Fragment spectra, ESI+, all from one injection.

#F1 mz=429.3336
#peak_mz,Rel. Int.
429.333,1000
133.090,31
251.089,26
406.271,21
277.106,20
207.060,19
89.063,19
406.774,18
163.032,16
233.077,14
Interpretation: Tentative composition C23H45N2O5+. Another ion of the same compound would help confirm this. tR 7.4 min.

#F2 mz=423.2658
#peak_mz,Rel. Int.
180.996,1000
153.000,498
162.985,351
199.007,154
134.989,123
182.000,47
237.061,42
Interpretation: Candidate ion formulas, none certain: C23H39N2O3S+, score 0.10. tR 7.5 min.

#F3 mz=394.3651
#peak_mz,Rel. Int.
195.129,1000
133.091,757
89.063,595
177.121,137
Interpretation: Tentative composition C23H49NNaO2+. Another ion of the same compound would help confirm this. Much of the strong signal is not assigned to this ion. tR 7.6 min.

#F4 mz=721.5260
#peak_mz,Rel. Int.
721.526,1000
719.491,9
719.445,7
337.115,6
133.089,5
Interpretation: Tentative composition C40H74NaO9+. Another ion of the same compound would help confirm this. tR 7.8 min.

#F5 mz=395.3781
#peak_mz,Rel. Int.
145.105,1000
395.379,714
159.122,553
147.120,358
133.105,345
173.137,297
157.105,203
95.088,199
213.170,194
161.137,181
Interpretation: Unassigned. tR 7.9 min.

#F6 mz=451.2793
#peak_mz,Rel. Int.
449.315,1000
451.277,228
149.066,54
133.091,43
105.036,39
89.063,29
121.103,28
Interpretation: Tentative composition C27H40NaO4+. Another ion of the same compound would help confirm this. Much of the strong signal is not assigned to this ion. tR 7.9 min.

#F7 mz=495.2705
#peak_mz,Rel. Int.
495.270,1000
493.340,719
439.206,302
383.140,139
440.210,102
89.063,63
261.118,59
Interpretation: Tentative composition C30H40O4P+. A better scan would help confirm this. tR 8.0 min.

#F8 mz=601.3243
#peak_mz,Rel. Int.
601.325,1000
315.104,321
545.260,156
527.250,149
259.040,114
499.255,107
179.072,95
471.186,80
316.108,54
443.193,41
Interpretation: Mass differences fit C4H8 to 545.260. Candidate ion formulas, none certain: C30H49O12+, score 0.26. tR 8.2 min.

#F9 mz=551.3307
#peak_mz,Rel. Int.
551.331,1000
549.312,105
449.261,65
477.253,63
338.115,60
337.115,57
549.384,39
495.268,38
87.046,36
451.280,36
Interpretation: Tentative composition C33H44FN2O4+. A better scan would help confirm this. tR 8.4 min.
Structure candidates for C33H43FN2O4 [M+H]+, most likely first: Cc1nc2c(cc(C3CCC(C)(C)CC3)n2C)c(-c2cc(F)c3c(c2C)CCCO3)c1C(OC(C)(C)C)C(=O)O (27%); something else (73%)
Peak formulas, by exact mass: 551.331: precursor; 495.268: C29H36FN2O4+ loss of C4H8; 477.253: C29H34FN2O3+ loss of C4H10O; 337.115: C19H17N2O4+

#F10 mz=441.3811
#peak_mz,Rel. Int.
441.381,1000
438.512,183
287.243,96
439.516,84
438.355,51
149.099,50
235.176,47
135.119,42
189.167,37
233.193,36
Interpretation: By mass alone: 135.119 C10H15+. tR 8.9 min.

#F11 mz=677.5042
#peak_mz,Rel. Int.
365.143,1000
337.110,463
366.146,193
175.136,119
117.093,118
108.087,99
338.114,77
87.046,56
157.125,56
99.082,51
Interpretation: Tentative composition C37H70N2NaO7+. A better scan would help confirm this. tR 9.0 min.

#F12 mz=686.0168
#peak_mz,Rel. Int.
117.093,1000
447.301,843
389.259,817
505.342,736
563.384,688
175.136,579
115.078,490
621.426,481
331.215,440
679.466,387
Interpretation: By mass alone: 117.093 C6H13O2+. tR 9.0 min.

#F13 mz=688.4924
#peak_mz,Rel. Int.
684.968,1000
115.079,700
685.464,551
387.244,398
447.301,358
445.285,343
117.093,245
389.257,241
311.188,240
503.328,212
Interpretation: By mass alone: 117.093 C6H13O2+. tR 9.1 min.

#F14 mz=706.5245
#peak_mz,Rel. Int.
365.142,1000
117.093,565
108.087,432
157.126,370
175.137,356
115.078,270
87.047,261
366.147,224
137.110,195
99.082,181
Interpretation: Tentative composition C41H73NO6P+. Another ion of the same compound would help confirm this. tR 9.2 min.

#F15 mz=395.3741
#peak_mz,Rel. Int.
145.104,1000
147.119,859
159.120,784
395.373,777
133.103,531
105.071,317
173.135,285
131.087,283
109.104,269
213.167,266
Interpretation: Not annotated. tR 9.2 min.

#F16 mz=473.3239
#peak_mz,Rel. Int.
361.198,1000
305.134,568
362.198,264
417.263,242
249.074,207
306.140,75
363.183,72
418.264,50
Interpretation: Mass differences fit C4H8 to 417.263. Candidate ion formulas, none certain: C24H45N2O7+, score 0.09. tR 9.3 min.

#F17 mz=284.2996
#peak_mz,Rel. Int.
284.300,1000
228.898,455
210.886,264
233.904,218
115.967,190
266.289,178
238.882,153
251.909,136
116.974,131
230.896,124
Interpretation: Reads as inorganic or metal-containing ion. tR 9.3 min.

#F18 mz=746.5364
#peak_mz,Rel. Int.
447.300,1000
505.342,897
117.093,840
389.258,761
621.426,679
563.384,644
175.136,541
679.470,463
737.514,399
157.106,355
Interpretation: No annotation. tR 9.4 min.

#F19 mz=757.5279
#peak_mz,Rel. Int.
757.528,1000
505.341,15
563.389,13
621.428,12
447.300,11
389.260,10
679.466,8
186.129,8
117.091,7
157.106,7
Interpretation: Tentative composition C42H75N2NaO6P+. Another ion of the same compound would help confirm this. tR 9.4 min.
Peak formulas, by exact mass: 757.528: precursor; 186.129: C13H16N+; 117.091: C6H13O2+

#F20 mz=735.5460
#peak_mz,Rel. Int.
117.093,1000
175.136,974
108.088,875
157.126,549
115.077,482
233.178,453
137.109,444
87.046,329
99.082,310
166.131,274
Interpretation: Tentative composition C42H76N2O6P+. A better scan would help confirm this. tR 9.4 min.
Peak formulas, by exact mass: 117.093: C6H13O2+; 115.077: C6H11O2+; 99.082: C6H11O+; 87.046: C4H7O2+

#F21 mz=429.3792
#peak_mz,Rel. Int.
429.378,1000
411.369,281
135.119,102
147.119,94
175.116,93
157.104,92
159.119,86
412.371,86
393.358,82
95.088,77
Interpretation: Mass differences fit H2O to 411.369, 2 H2O to 393.358. By mass alone: 135.119 C10H15+, 95.088 C7H11+. tR 9.4 min.

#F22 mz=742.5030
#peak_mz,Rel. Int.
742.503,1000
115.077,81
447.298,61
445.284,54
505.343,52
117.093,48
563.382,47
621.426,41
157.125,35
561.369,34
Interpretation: By mass alone: 117.093 C6H13O2+, 115.077 C6H11O2+. Candidate ion formulas, none certain: C40H72NO11+, score 0.09. tR 9.5 min.

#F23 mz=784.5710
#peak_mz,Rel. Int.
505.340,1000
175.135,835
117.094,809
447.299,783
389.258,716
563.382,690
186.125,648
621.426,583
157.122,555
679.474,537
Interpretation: Tentative composition C44H83NO6PS+. A better scan would help confirm this. tR 9.6 min.
Peak formulas, by exact mass: 175.135: C9H19O3+; 157.122: C9H17O2+

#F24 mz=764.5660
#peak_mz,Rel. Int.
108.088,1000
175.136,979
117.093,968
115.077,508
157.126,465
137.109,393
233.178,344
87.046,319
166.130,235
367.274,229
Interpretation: Tentative composition C44H79NO7P+. A better scan would help confirm this. tR 9.6 min.
Peak formulas, by exact mass: 117.093: C6H13O2+; 115.077: C6H11O2+; 87.046: C4H7O2+

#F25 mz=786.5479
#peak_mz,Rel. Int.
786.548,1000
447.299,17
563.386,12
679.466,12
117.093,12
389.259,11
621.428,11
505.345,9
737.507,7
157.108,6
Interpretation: Probably PC O-36:6, C44H78NO7P, as [M+Na]+. Another ion of the same compound would help confirm this. tR 9.6 min.
Peak formulas, by exact mass: 786.548: precursor; 117.093: C6H13O2+

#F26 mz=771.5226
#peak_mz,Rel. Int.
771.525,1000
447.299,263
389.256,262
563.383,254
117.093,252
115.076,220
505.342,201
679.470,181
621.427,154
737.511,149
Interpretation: Not annotated. tR 9.7 min.

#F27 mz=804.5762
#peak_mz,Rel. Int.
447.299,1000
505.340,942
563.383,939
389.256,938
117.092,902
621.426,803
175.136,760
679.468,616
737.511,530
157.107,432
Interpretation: Unassigned. tR 9.8 min.

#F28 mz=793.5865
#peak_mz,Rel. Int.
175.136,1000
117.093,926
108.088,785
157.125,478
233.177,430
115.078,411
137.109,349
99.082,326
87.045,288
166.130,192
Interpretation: By mass alone: 137.109 C8H13N2+, 117.093 C6H13O2+, 87.045 C4H7O2+. tR 9.8 min.

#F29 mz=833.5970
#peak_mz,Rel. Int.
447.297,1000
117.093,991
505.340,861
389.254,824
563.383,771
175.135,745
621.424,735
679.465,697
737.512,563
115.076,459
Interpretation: By mass alone: 117.093 C6H13O2+. tR 10.0 min.

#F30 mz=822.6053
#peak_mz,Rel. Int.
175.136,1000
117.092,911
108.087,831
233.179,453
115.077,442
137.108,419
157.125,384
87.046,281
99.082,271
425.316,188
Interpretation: By mass alone: 137.108 C8H13N2+, 115.077 C6H11O2+. tR 10.0 min.

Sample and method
Organism: Homo sapiens
Mass spectrometer: maXis
Preparation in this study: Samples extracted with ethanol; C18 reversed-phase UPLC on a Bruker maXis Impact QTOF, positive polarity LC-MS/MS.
Clinical group: healthy late preterm infant
Method: C18 RP-UPLC maXis Impact positive mode
Material: skin swab
Keywords: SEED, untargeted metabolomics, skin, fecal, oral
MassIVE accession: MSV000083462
